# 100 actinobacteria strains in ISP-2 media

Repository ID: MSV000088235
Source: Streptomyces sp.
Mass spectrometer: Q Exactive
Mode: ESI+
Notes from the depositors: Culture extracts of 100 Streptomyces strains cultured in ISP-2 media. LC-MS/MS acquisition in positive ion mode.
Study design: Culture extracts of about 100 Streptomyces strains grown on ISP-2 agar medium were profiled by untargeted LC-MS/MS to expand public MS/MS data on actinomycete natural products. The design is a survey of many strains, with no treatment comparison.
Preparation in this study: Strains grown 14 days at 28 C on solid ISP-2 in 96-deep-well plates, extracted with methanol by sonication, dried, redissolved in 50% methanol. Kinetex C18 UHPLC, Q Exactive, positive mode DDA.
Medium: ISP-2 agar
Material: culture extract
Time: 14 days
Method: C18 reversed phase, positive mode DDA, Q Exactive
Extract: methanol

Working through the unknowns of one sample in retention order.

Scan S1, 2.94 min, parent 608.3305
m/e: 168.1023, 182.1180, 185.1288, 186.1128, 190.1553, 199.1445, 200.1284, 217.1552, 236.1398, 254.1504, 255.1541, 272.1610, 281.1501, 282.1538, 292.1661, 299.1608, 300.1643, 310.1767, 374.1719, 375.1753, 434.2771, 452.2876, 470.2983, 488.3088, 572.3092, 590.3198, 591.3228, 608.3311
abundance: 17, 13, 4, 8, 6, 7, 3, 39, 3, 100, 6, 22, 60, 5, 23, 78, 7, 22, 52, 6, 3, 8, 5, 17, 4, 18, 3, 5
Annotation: Neutral losses: H2O to 590.3198. No formula scored well. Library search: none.

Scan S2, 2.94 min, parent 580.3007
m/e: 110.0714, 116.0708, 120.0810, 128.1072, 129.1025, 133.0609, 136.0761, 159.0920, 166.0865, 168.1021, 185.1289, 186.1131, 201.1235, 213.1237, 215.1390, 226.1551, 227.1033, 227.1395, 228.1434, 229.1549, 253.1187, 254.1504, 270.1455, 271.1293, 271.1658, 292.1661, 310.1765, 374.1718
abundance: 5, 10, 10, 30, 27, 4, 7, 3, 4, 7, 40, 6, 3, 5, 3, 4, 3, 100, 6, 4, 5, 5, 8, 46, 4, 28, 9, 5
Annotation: By mass alone: 136.0761 C8H10NO+, 129.1025 C6H13N2O+, 128.1072 C7H14NO+, 120.0810 C8H10N+, 116.0708 C5H10NO2+. No formula scored well. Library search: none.

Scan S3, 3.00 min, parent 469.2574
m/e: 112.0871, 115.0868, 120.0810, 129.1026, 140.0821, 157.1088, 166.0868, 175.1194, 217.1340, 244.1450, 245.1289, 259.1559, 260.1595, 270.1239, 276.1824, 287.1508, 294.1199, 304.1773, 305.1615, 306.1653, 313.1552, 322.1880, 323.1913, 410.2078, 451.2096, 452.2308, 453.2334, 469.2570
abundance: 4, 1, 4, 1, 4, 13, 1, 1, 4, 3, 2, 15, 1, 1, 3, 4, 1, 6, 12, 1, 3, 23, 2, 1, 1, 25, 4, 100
ann: C5H10N3+, C5H11N2O+, C8H10N+, -, C6H10N3O+, C6H13N4O+, -, C6H15N4O2+, C13H17N2O+, C14H18N3O+, C14H17N2O2+, C14H19N4O+, -, -, C14H22N5O+, C15H19N4O2+, -, C15H22N5O2+, C15H21N4O3+, -, C18H21N2O3+, C15H24N5O3+, -, C23H28N3O4+ (loss of CH5N3), -, C24H30N5O4+ (loss of NH3), -, C24H33N6O4+ (precursor)
Annotation: Tentatively Arg-Phe-Phe, NC(N)=NCCCC(N)C(=O)NC(Cc1ccccc1)C(=O)NC(Cc1ccccc1)C(=O)O or a related isomer (C24H32N6O4, [M+H]+). Class: Polypeptides. (p = 0.52).
Ranked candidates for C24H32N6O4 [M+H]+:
  Arg-Phe-Phe, NC(N)=NCCCC(N)C(=O)NC(Cc1ccccc1)C(=O)NC(Cc1ccccc1)C(=O)O, p=0.39
  Phe-Arg-Phe, NC(N)=NCCCC(NC(=O)C(N)Cc1ccccc1)C(=O)NC(Cc1ccccc1)C(=O)O, p=0.05
  not listed, p=0.56

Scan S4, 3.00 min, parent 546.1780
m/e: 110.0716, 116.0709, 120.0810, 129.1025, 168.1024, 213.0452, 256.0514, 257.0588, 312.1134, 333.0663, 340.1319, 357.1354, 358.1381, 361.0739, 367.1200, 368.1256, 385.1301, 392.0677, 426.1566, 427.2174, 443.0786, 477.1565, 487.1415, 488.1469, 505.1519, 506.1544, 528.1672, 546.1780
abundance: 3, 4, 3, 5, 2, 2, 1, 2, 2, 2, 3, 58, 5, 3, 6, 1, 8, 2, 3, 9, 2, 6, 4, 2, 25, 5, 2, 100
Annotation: By mass alone: 129.1025 C6H13N2O+, 116.0709 C5H10NO2+. Tentative formulas, best first: C31H24N5O5+ (89% of fragment height); C26H30FN3O7P+ (95% of fragment height). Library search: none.

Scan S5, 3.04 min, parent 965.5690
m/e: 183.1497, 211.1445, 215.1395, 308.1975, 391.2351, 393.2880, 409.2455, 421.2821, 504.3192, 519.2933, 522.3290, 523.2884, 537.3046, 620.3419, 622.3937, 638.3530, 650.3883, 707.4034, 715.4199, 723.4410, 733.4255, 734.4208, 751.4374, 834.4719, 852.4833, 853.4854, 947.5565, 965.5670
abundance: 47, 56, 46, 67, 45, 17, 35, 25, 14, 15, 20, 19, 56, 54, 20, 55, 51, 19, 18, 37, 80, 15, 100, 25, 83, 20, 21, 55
ann: C10H19N2O+, C11H19N2O2+, C10H19N2O3+, C16H26N3O3+, -, -, -, -, -, -, -, -, -, -, -, -, -, -, -, -, -, -, -, -, -, -, C45H75N10O12+ (loss of H2O), C45H77N10O13+ (precursor)
Annotation: Ion C45H77N10O13+, likely [M+H]+ of C45H76N10O13; structure open. (p = 0.85).
Ranked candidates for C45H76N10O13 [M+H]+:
  CCC(C)C(N)C(=O)N1CCCC1C(=O)N1CCCC1C(=O)NC(CC(C)C)C(=O)NC(C(=O)NC(CCC(N)=O)C(=O)NC(C(=O)N1CCCC1C(=O)NC(C(=O)O)C(C)C)C(C)O)C(C)O, p=0.51
  not listed, p=0.49

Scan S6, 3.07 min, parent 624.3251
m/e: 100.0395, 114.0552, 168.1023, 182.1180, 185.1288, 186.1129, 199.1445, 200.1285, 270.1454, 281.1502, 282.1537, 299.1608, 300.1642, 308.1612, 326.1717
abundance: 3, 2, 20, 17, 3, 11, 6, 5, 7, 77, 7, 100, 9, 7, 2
ann: -, -, C9H14NO2+, C10H16NO2+, -, C9H16NO3+, C10H19N2O2+, C10H18NO3+, -, -, -, -, -, -, -
Annotation: Tentative composition C27H47N5NaO10+. A better scan would help confirm this. (p = 0.72).
Ranked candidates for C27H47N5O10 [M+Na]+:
  O=C1CCC(=O)N(O)CCCCCNC(=O)CCC(=O)N(O)CCCCCOC(=O)CCC(=O)N(O)CCCCCN1, p=0.29
  not listed, p=0.71

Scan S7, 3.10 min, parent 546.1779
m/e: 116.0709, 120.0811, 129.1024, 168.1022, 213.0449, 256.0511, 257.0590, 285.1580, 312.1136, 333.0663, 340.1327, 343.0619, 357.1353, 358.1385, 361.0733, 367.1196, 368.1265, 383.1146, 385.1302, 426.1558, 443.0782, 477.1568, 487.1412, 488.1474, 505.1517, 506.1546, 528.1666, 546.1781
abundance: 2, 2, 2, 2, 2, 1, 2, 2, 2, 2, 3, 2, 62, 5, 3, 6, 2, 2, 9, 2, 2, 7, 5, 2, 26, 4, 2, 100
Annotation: No formula scored well. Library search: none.

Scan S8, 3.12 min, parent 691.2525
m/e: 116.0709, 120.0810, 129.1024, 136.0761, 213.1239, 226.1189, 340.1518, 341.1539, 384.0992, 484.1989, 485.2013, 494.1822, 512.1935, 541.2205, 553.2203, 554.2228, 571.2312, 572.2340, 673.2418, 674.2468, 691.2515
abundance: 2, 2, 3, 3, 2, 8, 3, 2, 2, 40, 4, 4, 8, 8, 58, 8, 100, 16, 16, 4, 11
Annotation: Neutral losses: H2O to 673.2418. Tentative formulas, best first: C36H39N2O12+ (100% of fragment height). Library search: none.

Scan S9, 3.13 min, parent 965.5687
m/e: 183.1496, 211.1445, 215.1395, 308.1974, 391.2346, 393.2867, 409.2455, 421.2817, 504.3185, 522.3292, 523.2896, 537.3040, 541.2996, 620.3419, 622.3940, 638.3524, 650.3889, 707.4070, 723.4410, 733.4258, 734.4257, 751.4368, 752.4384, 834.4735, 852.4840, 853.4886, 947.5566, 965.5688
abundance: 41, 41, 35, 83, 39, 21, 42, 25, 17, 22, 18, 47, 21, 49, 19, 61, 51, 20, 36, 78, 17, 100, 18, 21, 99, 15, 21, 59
ann: C10H19N2O+, C11H19N2O2+, C10H19N2O3+, C16H26N3O3+, -, -, -, -, -, -, -, -, -, -, -, -, -, -, -, -, -, -, -, -, -, -, C45H75N10O12+ (loss of H2O), C45H77N10O13+ (precursor)
Annotation: Tentatively CCC(C)C(N)C(=O)N1CCCC1C(=O)N1CCCC1C(=O)NC(CC(C)C)C(=O)NC(C(=O)NC(CCC(N)=O)C(=O)NC(C(=O)N1CCCC1C(=O)NC(C(=O)O)C(C)C)C(C)O)C(C)O or a related isomer (C45H76N10O13, [M+H]+). (p = 0.50).
Ranked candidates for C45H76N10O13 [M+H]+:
  CCC(C)C(N)C(=O)N1CCCC1C(=O)N1CCCC1C(=O)NC(CC(C)C)C(=O)NC(C(=O)NC(CCC(N)=O)C(=O)NC(C(=O)N1CCCC1C(=O)NC(C(=O)O)C(C)C)C(C)O)C(C)O, p=0.50
  not listed, p=0.50

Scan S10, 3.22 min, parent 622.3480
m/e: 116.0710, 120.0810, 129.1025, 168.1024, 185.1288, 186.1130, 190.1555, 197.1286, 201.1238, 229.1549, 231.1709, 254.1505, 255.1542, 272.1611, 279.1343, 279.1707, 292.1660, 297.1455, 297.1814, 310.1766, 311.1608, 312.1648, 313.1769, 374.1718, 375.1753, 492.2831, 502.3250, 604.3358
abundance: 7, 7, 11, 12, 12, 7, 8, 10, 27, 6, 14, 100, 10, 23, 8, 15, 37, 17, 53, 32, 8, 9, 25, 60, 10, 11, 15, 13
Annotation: Neutral losses: H2O to 604.3358. By mass alone: 129.1025 C6H13N2O+, 120.0810 C8H10N+, 116.0710 C5H10NO2+. Tentative formulas, best first: C35H48N3O7+ (97% of fragment height). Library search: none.

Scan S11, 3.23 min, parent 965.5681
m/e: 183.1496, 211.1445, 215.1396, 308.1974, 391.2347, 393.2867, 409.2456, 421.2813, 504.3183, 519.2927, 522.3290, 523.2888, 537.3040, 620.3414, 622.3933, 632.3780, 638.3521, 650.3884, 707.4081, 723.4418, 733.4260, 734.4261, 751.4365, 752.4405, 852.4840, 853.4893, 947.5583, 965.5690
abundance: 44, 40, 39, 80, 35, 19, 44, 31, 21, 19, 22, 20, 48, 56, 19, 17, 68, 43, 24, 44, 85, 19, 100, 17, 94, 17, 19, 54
ann: C10H19N2O+, C11H19N2O2+, C10H19N2O3+, C16H26N3O3+, -, -, -, -, -, -, -, -, -, -, -, -, -, -, -, -, -, -, -, -, -, -, C45H75N10O12+ (loss of H2O), C45H77N10O13+ (precursor)
Annotation: Tentatively CCC(C)C(N)C(=O)N1CCCC1C(=O)N1CCCC1C(=O)NC(CC(C)C)C(=O)NC(C(=O)NC(CCC(N)=O)C(=O)NC(C(=O)N1CCCC1C(=O)NC(C(=O)O)C(C)C)C(C)O)C(C)O or a related isomer (C45H76N10O13, [M+H]+). (p = 0.50).
Ranked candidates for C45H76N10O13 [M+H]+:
  CCC(C)C(N)C(=O)N1CCCC1C(=O)N1CCCC1C(=O)NC(CC(C)C)C(=O)NC(C(=O)NC(CCC(N)=O)C(=O)NC(C(=O)N1CCCC1C(=O)NC(C(=O)O)C(C)C)C(C)O)C(C)O, p=0.50
  not listed, p=0.50

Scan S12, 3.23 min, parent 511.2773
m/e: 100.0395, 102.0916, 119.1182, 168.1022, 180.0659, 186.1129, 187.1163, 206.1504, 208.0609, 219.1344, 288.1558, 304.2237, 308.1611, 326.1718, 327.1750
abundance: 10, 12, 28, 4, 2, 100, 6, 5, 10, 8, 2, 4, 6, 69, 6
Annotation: By mass alone: 119.1182 C5H15N2O+, 102.0916 C5H12NO+, 100.0395 C4H6NO2+. No formula scored well. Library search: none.

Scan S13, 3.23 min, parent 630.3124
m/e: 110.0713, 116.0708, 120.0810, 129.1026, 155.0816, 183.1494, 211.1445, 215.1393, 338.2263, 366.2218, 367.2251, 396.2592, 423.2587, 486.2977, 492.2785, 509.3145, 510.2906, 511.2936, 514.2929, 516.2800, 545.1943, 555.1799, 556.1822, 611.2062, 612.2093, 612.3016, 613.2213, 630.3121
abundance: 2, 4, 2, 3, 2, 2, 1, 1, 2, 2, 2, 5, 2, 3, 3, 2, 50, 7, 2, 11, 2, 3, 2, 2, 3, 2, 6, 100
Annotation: By mass alone: 129.1026 C6H13N2O+, 116.0708 C5H10NO2+. Tentative formulas, best first: C31H44N5O9+ (79% of fragment height). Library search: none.

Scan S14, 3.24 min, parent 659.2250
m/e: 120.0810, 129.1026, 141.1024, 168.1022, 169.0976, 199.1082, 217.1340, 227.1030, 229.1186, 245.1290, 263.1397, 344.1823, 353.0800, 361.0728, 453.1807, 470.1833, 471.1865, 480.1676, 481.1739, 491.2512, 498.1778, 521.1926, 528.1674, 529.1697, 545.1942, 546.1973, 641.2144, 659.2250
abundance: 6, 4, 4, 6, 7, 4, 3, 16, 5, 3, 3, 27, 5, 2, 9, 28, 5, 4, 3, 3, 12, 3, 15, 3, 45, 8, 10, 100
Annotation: Neutral losses: H2O to 641.2144. Tentative formulas, best first: C23H39N4O18+ (97% of fragment height); C35H35N2O11+ (97% of fragment height). Top candidate: [M+H]+ of C23H38N4O18. Under C23H39N4O18+: main product ions: 641.2144 C23H37N4O17+, 545.1942 C18H33N4O15+, 528.1674 C18H30N3O15+, 521.1926 C16H33N4O15+, 498.1778 C14H32N3O16+, 481.1739 C16H33O16+, 480.1676 C14H30N3O15+, 470.1833 C13H32N3O15+, 344.1823 C15H26N3O6+, 263.1397 C14H19N2O3+, 245.1290 C14H17N2O2+, 229.1186 C10H17N2O4+, 227.1030 C10H15N2O4+, 217.1340 C13H17N2O+, 199.1082 C9H15N2O3+, 169.0976 C8H13N2O2+, 168.1022 C9H14NO2+, 141.1024 C7H13N2O+, 129.1026 C6H13N2O+, 120.0810 C8H10N+. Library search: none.

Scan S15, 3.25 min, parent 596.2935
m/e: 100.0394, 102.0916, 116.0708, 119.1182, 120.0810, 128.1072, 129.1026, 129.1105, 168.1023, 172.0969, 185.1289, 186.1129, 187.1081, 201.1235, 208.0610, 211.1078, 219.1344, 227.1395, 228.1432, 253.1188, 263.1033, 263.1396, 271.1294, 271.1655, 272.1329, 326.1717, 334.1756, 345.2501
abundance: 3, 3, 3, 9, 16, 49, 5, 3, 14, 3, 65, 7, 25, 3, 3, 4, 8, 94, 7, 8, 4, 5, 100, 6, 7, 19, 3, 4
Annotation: By mass alone: 129.1026 C6H13N2O+, 128.1072 C7H14NO+, 120.0810 C8H10N+, 119.1182 C5H15N2O+. Possible markers: 120.0810 (phenylalanine immonium). No formula scored well. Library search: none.

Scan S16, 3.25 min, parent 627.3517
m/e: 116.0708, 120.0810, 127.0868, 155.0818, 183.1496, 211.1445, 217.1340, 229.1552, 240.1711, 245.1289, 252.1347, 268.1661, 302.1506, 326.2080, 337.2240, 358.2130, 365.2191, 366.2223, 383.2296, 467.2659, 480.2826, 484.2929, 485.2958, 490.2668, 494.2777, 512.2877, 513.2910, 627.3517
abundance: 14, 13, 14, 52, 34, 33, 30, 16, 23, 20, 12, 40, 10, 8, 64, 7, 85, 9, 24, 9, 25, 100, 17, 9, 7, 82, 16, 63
ann: C5H10NO2+, C8H10N+, C6H11N2O+, C7H11N2O2+, C10H19N2O+, C11H19N2O2+, C13H17N2O+, C11H21N2O3+, C12H22N3O2+, C14H17N2O2+, C12H18N3O3+, C13H22N3O3+, C16H20N3O3+, C16H28N3O4+, C17H29N4O3+, C20H28N3O3+, C18H29N4O4+, -, C18H31N4O5+, C26H35N4O4+, C23H38N5O6+, C26H38N5O4+, -, C24H36N5O6+, C27H36N5O4+, C27H38N5O5+, -, C32H47N6O7+ (precursor)
Annotation: Ion C32H47N6O7+, likely [M+H]+ of C32H46N6O7; structure open. Class: Polypeptides. (p = 0.85).
Ranked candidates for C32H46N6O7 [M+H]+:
  CCC(C)C(NC(=O)C1CCCN1C(=O)CNC(=O)C1CCCN1C(=O)C(N)Cc1ccccc1)C(=O)N1CCCC1C(=O)O (in silico), p=0.07
  CC(C)CC(NC(=O)C1CCCN1C(=O)CNC(=O)C1CCCN1C(=O)C(N)Cc1ccccc1)C(=O)N1CCCC1C(=O)O (in silico), p=0.05
  not listed, p=0.88

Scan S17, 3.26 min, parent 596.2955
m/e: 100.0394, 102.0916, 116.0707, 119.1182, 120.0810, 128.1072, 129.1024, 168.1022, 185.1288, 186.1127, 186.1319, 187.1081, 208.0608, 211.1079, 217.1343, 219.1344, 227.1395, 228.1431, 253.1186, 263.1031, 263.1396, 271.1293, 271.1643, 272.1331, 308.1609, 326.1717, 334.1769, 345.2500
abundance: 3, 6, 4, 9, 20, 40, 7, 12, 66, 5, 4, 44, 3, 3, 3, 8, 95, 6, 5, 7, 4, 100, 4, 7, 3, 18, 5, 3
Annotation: By mass alone: 129.1024 C6H13N2O+, 128.1072 C7H14NO+, 120.0810 C8H10N+, 119.1182 C5H15N2O+, 102.0916 C5H12NO+. Possible markers: 120.0810 (phenylalanine immonium). No formula scored well. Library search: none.

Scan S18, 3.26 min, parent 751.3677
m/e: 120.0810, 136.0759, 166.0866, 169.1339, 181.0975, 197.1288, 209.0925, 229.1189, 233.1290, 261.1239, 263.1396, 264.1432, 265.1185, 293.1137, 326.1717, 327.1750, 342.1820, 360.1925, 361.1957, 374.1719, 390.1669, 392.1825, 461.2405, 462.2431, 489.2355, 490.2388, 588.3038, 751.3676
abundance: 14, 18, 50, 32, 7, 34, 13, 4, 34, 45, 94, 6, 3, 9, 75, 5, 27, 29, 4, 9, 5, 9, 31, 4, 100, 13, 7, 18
ann: C8H10N+, C8H10NO+, C9H12NO2+, C9H17N2O+, C9H13N2O2+, C10H17N2O2+, C10H13N2O3+, -, C13H17N2O2+, C14H17N2O3+, C14H19N2O3+, -, -, -, C15H24N3O5+, -, C19H24N3O3+, C19H26N3O4+, -, C19H24N3O5+, C19H24N3O6+, C19H26N3O6+, -, -, C24H33N4O7+, -, -, C38H51N6O10+ (precursor)
Annotation: [M+H]+ of C38H50N6O10; probably CC(C)C(NC(=O)C1CCCN1C(=O)C(N)Cc1ccc(O)cc1)C(=O)NC(CCC(=O)O)C(=O)N1CCCC1C(=O)NC(Cc1ccccc1)C(=O)O or a near isomer. (p = 0.79).
Ranked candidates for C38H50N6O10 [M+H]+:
  CC(C)C(NC(=O)C1CCCN1C(=O)C(N)Cc1ccc(O)cc1)C(=O)NC(CCC(=O)O)C(=O)N1CCCC1C(=O)NC(Cc1ccccc1)C(=O)O, p=0.79
  not listed, p=0.21

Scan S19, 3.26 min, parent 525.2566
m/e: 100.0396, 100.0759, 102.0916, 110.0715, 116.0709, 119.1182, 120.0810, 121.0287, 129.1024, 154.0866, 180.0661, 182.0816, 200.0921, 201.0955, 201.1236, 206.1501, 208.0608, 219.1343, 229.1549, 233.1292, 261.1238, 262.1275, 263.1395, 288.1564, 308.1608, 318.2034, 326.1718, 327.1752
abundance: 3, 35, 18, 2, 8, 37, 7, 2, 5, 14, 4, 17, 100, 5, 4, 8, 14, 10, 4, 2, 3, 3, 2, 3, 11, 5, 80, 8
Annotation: By mass alone: 154.0866 C8H12NO2+, 120.0810 C8H10N+, 119.1182 C5H15N2O+, 116.0709 C5H10NO2+, 102.0916 C5H12NO+, 100.0759 C5H10NO+. No formula scored well. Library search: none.
